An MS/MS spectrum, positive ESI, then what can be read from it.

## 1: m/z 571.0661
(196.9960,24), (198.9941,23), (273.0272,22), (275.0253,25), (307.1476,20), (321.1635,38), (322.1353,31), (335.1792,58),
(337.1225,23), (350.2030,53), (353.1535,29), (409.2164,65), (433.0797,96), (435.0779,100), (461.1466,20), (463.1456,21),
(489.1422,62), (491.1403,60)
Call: Tentative composition C29H31Br2O2+. The selected precursor is its M+2 isotope peak. RT = 671 s

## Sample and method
Source given for the study: environmental samples
Instrument: Q Exactive
Study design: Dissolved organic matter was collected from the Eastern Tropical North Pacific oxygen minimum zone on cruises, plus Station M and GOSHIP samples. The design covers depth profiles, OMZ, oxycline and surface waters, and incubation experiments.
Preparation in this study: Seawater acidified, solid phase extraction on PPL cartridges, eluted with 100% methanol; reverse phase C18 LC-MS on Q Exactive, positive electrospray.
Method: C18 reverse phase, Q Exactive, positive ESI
Extract: solid phase extraction (PPL), methanol
Material: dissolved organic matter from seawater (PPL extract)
Project: Lab ETNP 2017 and 2018
